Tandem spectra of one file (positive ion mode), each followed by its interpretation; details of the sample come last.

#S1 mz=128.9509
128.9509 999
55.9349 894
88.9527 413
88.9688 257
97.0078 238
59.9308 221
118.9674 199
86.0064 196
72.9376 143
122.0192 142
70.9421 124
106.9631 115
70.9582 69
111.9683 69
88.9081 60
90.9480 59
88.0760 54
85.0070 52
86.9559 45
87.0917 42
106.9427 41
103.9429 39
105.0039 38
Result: Likely inorganic or metal-containing ion. Retention time: 5.0 min.

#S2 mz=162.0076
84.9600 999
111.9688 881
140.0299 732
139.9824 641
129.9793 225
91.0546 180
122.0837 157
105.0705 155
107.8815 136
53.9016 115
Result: Likely inorganic or metal-containing ion. Retention time: 5.2 min.

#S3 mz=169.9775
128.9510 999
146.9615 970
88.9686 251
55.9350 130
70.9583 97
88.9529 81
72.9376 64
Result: Likely inorganic or metal-containing ion. Retention time: 5.4 min.

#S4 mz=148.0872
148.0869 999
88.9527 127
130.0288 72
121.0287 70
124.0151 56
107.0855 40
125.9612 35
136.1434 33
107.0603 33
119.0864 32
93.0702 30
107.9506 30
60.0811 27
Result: Ion formula probably C8H10N3+. This spectrum alone may not be enough to confirm it. Retention time: 5.2 min.

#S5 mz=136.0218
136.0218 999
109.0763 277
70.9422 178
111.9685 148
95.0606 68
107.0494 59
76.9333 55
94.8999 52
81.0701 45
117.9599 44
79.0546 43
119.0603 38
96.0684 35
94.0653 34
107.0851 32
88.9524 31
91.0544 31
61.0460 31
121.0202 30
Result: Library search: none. Formula: undetermined. Retention time: 5.4 min.

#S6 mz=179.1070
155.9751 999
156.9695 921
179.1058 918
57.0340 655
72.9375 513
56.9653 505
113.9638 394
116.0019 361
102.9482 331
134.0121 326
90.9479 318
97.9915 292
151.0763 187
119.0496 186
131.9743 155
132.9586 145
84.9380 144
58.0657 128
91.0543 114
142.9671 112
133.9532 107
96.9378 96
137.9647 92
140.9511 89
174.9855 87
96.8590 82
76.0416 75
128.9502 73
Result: Ion formula probably C11H15O2+. A better scan would help confirm this. Much of the strong signal is not assigned to this ion. Retention time: 5.0 min.

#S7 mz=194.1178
194.1178 999 C11H16NO2+ (precursor)
135.0442 653 C8H7O2+ (C3H9N lost)
58.0657 193 C3H8N+
111.9687 36
136.0476 35
Result: [M]+ of C11H16NO2; best candidate, uncertain: (4-carboxyphenyl)methyl-trimethylazanium, C[N+](C)(C)Cc1ccc(C(=O)O)cc1. Retention time: 5.2 min.
Chance of each structure for C11H16NO2 [M]+: (4-carboxyphenyl)methyl-trimethylazanium, C[N+](C)(C)Cc1ccc(C(=O)O)cc1 (0.58) | (3-carboxyphenyl)methyl-trimethylazanium, C[N+](C)(C)Cc1cccc(C(=O)O)c1 (0.06) | none of these (0.36)

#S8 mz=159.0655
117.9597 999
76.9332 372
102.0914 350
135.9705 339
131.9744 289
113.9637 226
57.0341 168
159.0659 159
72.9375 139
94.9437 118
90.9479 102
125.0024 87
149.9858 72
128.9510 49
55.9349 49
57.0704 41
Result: Ion formula C7H11O4+; adduct and structure open. A better scan would help confirm this. Much of the strong signal is not assigned to this ion. Retention time: 5.3 min.

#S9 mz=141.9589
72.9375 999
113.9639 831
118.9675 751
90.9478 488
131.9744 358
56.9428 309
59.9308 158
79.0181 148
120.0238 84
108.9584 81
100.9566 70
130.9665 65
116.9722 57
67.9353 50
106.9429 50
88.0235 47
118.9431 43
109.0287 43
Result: Likely inorganic or metal-containing ion. Retention time: 5.4 min.

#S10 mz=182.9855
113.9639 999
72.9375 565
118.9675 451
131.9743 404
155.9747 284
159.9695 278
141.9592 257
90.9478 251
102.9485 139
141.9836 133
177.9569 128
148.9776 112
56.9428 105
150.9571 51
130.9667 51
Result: Likely inorganic or metal-containing ion. Retention time: 5.2 min.

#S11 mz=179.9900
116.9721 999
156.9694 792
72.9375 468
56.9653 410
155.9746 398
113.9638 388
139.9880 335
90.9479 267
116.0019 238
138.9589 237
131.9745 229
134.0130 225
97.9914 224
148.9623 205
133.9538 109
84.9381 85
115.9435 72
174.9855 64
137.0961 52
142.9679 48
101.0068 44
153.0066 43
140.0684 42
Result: Likely inorganic or metal-containing ion. Retention time: 5.2 min.

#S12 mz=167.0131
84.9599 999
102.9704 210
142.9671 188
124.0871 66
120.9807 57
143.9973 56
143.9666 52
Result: Likely inorganic or metal-containing ion. Retention time: 5.2 min.

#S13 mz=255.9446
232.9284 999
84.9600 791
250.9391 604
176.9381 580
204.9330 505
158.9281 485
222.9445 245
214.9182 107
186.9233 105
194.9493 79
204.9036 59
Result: Likely inorganic or metal-containing ion. Retention time: 5.2 min.

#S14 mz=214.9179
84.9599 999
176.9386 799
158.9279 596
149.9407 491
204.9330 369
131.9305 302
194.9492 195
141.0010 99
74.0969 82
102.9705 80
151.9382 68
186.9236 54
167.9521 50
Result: Likely inorganic or metal-containing ion. Retention time: 5.4 min.

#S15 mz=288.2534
288.2534 999 C16H34NO3+ (precursor)
116.0708 680 C5H10NO2+
102.0551 232 C4H8NO2+
90.9767 42
208.8830 42
226.8938 37
210.2224 34 C14H28N+ (C2H6O3 lost)
71.0857 33 C5H11+
Result: [M+H]+ of C16H33NO3; probably 2-(dodecylamino)-3-hydroxybutanoic acid, CCCCCCCCCCCCNC(C(=O)O)C(C)O or a near isomer. Retention time: 5.2 min.
Chance of each structure for C16H33NO3 [M+H]+: 2-(dodecylamino)-3-hydroxybutanoic acid, CCCCCCCCCCCCNC(C(=O)O)C(C)O (0.35) | 3-[2-hydroxydodecyl(methyl)amino]propanoic acid, CCCCCCCCCCC(O)CN(C)CCC(=O)O (0.06) | none of these (0.59)

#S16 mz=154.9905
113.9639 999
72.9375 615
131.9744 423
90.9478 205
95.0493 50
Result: Likely inorganic or metal-containing ion. Retention time: 5.3 min.

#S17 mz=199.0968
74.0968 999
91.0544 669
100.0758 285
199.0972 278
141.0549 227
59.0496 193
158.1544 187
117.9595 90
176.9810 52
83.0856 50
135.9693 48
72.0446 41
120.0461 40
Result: Ion C10H15O4+, likely [M+H]+ of C10H14O4; structure open. Retention time: 5.4 min.

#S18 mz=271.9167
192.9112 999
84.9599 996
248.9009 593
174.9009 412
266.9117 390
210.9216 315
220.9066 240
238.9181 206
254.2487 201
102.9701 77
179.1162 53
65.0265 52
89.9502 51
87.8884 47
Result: Likely inorganic or metal-containing ion. Retention time: 5.4 min.

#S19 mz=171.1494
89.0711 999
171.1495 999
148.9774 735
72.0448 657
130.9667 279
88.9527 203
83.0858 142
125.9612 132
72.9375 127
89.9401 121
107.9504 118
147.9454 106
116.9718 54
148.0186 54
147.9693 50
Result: [M+H]+ of C9H18N2O; best candidate, uncertain: 3-Cyclohexyl-1,1-dimethylurea, CN(C)C(=O)NC1CCCCC1. Retention time: 5.1 min.

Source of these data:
Acquired on: Q Exactive
Run type: blank
Dataset: SEED - Saliva Dataset
Tags: saliva, human, SEED
MassIVE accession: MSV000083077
